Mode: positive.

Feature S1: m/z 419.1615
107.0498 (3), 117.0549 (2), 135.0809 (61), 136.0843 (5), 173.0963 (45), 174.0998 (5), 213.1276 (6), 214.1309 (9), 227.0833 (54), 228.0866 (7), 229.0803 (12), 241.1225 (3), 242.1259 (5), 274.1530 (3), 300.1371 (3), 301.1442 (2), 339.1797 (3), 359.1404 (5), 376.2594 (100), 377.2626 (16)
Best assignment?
Likely formula C23H27ClO5 ([M+H]+, ion C23H28ClO5+). Class: Benzene and substituted derivatives. Retention 649 s.
Annotated peaks: 359.1404 C21H24ClO3+ (loss of C2H4O2) | 227.0833 C12H16ClO2+ (loss of C11H12O3) | 213.1276 C15H17O+ | 173.0963 C12H13O+ | 135.0809 C9H11O+

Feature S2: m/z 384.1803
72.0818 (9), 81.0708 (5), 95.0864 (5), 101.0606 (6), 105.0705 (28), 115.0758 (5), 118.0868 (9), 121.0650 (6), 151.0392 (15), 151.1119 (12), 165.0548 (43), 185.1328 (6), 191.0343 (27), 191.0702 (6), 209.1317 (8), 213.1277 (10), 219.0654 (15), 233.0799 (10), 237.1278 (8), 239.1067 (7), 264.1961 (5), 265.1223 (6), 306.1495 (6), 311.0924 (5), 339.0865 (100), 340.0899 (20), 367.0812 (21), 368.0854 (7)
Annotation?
Ion formula C22H26NO5+; adduct and structure open. This scan alone may not settle the call. Retention 653 s.

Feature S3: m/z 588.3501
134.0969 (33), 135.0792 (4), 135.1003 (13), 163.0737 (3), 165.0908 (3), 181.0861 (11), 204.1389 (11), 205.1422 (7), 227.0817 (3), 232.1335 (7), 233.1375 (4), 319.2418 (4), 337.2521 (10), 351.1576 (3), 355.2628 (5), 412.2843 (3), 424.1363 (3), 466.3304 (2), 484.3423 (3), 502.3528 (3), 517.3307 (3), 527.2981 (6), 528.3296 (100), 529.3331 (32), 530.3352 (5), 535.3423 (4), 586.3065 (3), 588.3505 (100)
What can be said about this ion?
Likely formula C31H51NO8 ([M+Na]+, ion C31H51NNaO8+). Retention 654 s.
Annotated peaks: 588.3505 precursor | 528.3296 C29H47NNaO6+ (loss of C2H4O2) | 527.2981 C29H44NaO7+ (loss of C2H7NO) | 232.1335 C14H18NO2+ | 204.1389 C13H18NO+ | 181.0861 C10H13O3+ | 135.0792 C7H12NaO+ | 134.0969 C9H12N+

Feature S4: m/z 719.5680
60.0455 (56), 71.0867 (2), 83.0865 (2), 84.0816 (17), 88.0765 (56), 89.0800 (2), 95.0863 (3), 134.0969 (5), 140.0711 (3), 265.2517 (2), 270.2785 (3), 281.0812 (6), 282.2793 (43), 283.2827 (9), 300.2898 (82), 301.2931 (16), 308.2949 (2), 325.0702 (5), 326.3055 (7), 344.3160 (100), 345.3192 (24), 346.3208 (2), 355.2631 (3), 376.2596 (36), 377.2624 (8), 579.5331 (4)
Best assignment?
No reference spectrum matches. Formula: undetermined. By mass alone: 88.0765 C4H10NO+, 84.0816 C5H10N+, 60.0455 C2H6NO+. Possible markers: 84.0816 (lysine or pipecolate immonium). Retention 654 s.

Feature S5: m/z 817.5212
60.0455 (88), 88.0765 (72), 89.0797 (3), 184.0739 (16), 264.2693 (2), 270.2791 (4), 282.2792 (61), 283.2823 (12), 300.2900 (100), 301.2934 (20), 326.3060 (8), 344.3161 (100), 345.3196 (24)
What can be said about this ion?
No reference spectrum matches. Formula: undetermined. By mass alone: 88.0765 C4H10NO+, 60.0455 C2H6NO+. Retention 655 s.

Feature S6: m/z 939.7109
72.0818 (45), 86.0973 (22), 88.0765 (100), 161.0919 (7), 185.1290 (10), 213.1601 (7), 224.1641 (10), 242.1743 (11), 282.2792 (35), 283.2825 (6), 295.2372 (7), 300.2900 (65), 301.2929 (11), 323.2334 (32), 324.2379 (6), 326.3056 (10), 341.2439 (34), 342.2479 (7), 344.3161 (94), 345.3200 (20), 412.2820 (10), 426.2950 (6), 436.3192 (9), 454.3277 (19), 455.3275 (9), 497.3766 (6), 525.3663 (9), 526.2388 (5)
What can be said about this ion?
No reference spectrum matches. Formula: undetermined. By mass alone: 161.0919 C6H13N2O3+, 88.0765 C4H10NO+, 86.0973 C5H12N+, 72.0818 C4H10N+. Possible markers: 86.0973 (leucine or isoleucine immonium). Retention 655 s.

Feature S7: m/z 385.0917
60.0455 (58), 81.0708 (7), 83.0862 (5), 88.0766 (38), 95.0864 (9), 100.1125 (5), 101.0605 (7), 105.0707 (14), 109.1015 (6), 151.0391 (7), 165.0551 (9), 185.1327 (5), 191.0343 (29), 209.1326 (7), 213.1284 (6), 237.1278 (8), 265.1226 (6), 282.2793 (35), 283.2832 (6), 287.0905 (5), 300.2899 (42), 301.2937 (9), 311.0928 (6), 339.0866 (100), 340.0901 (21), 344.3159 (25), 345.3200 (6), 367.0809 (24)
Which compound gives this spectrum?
Likely formula C20H16O8 ([M+H]+, ion C20H17O8+). Much of the strong signal is not assigned to this ion. Retention 656 s.

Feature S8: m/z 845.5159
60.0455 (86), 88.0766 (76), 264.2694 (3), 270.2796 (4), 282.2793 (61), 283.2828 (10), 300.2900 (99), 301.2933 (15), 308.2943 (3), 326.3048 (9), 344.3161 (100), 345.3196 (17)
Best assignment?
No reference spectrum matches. Formula: undetermined. By mass alone: 88.0766 C4H10NO+, 60.0455 C2H6NO+. Retention 656 s.

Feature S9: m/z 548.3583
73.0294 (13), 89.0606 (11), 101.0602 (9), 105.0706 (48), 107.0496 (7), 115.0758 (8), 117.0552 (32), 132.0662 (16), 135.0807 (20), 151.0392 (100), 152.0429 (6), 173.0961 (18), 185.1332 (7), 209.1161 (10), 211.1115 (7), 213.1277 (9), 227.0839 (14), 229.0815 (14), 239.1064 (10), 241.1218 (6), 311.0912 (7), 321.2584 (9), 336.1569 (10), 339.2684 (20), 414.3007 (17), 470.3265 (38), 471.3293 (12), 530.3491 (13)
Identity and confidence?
Best ion formula, uncertain: C31H50NO7+. Retention 656 s.
Annotated peaks: 530.3491 C31H48NO6+ (loss of H2O) | 470.3265 C29H44NO4+ (loss of C2H6O3) | 414.3007 C26H40NO3+ (loss of C5H10O4) | 339.2684 C24H35O+ | 321.2584 C24H33+ | 241.1218 C16H17O2+ | 239.1064 C16H15O2+ | 213.1277 C15H17O+ | 211.1115 C15H15O+ | 185.1332 C14H17+ | 173.0961 C12H13O+ | 151.0392 C8H7O3+ | 135.0807 C9H11O+ | 132.0662 C5H10NO3+ | 117.0552 C5H9O3+ | 115.0758 C6H11O2+ | 107.0496 C7H7O+ | 105.0706 C8H9+ | 101.0602 C5H9O2+ | 73.0294 C3H5O2+

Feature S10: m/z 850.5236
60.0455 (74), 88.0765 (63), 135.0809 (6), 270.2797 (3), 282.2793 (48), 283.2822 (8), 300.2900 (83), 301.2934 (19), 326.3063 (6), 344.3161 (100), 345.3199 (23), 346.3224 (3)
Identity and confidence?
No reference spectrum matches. Formula: undetermined. By mass alone: 88.0765 C4H10NO+, 60.0455 C2H6NO+. Retention 657 s.

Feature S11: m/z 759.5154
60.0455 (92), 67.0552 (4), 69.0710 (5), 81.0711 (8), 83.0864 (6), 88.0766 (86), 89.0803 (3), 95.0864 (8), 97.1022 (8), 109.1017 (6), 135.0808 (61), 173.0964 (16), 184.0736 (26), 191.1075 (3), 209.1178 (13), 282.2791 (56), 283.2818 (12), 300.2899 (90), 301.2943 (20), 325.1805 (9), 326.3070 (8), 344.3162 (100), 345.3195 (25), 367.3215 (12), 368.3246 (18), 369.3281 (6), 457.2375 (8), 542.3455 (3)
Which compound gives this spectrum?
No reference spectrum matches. Formula: undetermined. By mass alone: 109.1017 C8H13+, 97.1022 C7H13+, 95.0864 C7H11+, 88.0766 C4H10NO+, 83.0864 C6H11+, 81.0711 C6H9+, 69.0710 C5H9+, 60.0455 C2H6NO+. Retention 657 s.

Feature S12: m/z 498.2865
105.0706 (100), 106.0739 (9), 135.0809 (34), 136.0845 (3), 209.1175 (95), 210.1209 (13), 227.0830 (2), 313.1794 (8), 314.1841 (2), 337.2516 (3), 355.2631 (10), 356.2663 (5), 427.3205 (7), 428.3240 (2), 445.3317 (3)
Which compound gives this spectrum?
Best ion formula, uncertain: C29H40NO6+. Class: Benzene and substituted derivatives. Retention 657 s.
Annotated peaks: 355.2631 C24H35O2+ (loss of C5H5NO4) | 313.1794 C20H25O3+ (loss of C9H15NO3) | 209.1175 C12H17O3+ | 135.0809 C9H11O+ | 105.0706 C8H9+

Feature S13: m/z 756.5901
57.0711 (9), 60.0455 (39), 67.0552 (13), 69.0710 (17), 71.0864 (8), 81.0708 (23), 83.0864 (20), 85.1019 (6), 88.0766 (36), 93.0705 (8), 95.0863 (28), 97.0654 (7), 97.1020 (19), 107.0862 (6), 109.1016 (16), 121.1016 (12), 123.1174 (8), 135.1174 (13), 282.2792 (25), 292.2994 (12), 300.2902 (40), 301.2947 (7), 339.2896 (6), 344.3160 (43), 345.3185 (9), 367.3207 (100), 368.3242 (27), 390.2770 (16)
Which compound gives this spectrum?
Likely formula C43H82NO7P ([M+H]+, ion C43H83NO7P+). Class: Glycerophospholipids. This scan alone may not settle the call. Retention 657 s.
Annotated peaks: 390.2770 C20H41NO4P+ | 367.3207 C23H43O3+ | 344.3160 C20H42NO3+ | 339.2896 C21H39O3+ | 300.2902 C18H38NO2+ | 292.2994 C20H38N+ | 282.2792 C18H36NO+ | 135.1174 C10H15+ | 123.1174 C9H15+ | 121.1016 C9H13+ | 109.1016 C8H13+ | 107.0862 C8H11+ | 97.1020 C7H13+ | 97.0654 C6H9O+ | 95.0863 C7H11+ | 93.0705 C7H9+ | 88.0766 C4H10NO+ | 85.1019 C6H13+ | 83.0864 C6H11+ | 81.0708 C6H9+ | 71.0864 C5H11+ | 69.0710 C5H9+ | 67.0552 C5H7+ | 60.0455 C2H6NO+

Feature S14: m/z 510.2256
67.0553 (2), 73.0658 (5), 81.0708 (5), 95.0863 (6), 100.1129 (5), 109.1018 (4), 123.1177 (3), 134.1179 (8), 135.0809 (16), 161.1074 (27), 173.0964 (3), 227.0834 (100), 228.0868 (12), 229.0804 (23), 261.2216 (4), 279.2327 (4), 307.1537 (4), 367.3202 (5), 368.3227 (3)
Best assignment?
Best ion formula, uncertain: C26H37ClNO7+. Retention 657 s.
Annotated peaks: 279.2327 C18H31O2+ | 227.0834 C12H16ClO2+ | 135.0809 C9H11O+ | 95.0863 C7H11+ | 81.0708 C6H9+ | 73.0658 C4H9O+

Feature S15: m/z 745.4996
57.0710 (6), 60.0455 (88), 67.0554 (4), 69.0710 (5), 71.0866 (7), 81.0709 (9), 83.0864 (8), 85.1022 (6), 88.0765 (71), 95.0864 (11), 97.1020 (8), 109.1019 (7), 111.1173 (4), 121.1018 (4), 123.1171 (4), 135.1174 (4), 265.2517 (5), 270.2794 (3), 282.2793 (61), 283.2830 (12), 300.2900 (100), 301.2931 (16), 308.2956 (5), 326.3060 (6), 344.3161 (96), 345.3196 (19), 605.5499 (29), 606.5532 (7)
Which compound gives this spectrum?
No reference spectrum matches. Formula: undetermined. By mass alone: 109.1019 C8H13+, 97.1020 C7H13+, 95.0864 C7H11+, 88.0765 C4H10NO+, 85.1022 C6H13+, 83.0864 C6H11+, 81.0709 C6H9+, 71.0866 C5H11+, 60.0455 C2H6NO+, 57.0710 C4H9+. Retention 658 s.

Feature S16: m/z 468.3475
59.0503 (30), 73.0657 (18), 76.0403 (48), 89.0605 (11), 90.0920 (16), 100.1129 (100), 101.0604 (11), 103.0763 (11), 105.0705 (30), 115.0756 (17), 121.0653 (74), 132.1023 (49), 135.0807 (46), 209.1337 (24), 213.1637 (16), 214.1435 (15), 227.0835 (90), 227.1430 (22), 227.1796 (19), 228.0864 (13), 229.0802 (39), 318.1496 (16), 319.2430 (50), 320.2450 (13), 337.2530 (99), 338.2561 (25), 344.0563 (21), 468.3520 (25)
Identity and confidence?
Best ion formula, uncertain: C30H46NO3+. Another ion of the same compound would help confirm this. Retention 659 s.
Annotated peaks: 468.3520 precursor | 337.2530 C24H33O+ (loss of C6H13NO2) | 319.2430 C24H31+ (loss of C6H15NO3) | 227.1796 C17H23+ | 227.1430 C16H19O+ | 214.1435 C11H20NO3+ | 213.1637 C16H21+ | 209.1337 C16H17+ | 135.0807 C9H11O+ | 132.1023 C6H14NO2+ | 121.0653 C8H9O+ | 115.0756 C6H11O2+ | 105.0705 C8H9+ | 103.0763 C5H11O2+ | 101.0604 C5H9O2+ | 100.1129 C6H14N+ | 90.0920 C4H12NO+ | 76.0403 C2H6NO2+ | 73.0657 C4H9O+ | 59.0503 C3H7O+

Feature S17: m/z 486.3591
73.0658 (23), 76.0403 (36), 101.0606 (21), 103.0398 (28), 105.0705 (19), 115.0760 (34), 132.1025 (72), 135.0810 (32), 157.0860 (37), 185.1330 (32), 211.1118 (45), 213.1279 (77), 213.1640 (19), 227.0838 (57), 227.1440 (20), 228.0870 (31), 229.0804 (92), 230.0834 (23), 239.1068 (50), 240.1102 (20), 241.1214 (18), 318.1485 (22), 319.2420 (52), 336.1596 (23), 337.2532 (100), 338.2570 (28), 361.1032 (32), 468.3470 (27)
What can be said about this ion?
Best ion formula, uncertain: C30H48NO4+. Class: Steroids and steroid derivatives. Retention 660 s.
Annotated peaks: 468.3470 C30H46NO3+ (loss of H2O) | 337.2532 C24H33O+ (loss of C6H15NO3) | 239.1068 C16H15O2+ | 227.1440 C16H19O+ | 213.1640 C16H21+ | 213.1279 C15H17O+ | 211.1118 C15H15O+ | 185.1330 C14H17+ | 157.0860 C8H13O3+ | 135.0810 C9H11O+ | 132.1025 C6H14NO2+ | 115.0760 C6H11O2+ | 105.0705 C8H9+ | 103.0398 C4H7O3+ | 101.0606 C5H9O2+ | 76.0403 C2H6NO2+ | 73.0658 C4H9O+

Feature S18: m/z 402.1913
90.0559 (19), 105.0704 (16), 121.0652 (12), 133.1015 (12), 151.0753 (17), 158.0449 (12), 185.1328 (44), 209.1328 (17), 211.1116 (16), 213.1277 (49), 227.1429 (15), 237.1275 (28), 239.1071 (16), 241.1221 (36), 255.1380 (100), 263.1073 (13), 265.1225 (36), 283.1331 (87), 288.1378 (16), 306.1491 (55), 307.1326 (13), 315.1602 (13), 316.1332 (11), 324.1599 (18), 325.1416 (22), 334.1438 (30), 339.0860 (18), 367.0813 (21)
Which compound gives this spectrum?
Likely formula C22H27NO6 ([M+H]+, ion C22H28NO6+). Retention 660 s.
Annotated peaks: 334.1438 C21H20NO3+ (loss of CH8O3) | 324.1599 C20H22NO3+ (loss of C2H6O3) | 316.1332 C21H18NO2+ (loss of CH10O4) | 315.1602 C19H23O4+ (loss of C3H5NO2) | 307.1326 C20H19O3+ (loss of C2H9NO3) | 306.1491 C20H20NO2+ (loss of C2H8O4) | 288.1378 C20H18NO+ (loss of C2H10O5) | 283.1331 C18H19O3+ (loss of C4H9NO3) | 265.1225 C18H17O2+ (loss of C4H11NO4) | 255.1380 C17H19O2+ (loss of C5H9NO4) | 241.1221 C16H17O2+ (loss of C6H11NO4) | 239.1071 C16H15O2+ (loss of C6H13NO4) | 237.1275 C17H17O+ (loss of C5H11NO5) | 227.1429 C16H19O+ (loss of C6H9NO5) | 213.1277 C15H17O+ (loss of C7H11NO5) | 211.1116 C15H15O+ (loss of C7H13NO5) | 209.1328 C16H17+ (loss of C6H11NO6) | 185.1328 C14H17+ | 158.0449 C6H8NO4+ | 151.0753 C9H11O2+ | 133.1015 C10H13+ | 121.0652 C8H9O+ | 105.0704 C8H9+ | 90.0559 C3H8NO2+

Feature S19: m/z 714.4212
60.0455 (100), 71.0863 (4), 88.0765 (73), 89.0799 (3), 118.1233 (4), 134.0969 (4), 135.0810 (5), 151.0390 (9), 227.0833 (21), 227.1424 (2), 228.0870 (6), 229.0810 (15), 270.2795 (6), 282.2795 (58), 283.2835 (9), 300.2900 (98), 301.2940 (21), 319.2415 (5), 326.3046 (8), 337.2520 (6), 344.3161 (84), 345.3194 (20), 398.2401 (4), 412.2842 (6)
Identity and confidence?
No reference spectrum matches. Formula: undetermined. By mass alone: 88.0765 C4H10NO+, 60.0455 C2H6NO+. Retention 660 s.

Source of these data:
Organism or sample type: Fusarium fujikuroi
Acquired on: Q Exactive
Sample metadata: medium: low-nitrogen ICI medium (6 mM NH4NO3); treatment: unconditioned medium control; material: culture extract
Dataset: Fusarium
MassIVE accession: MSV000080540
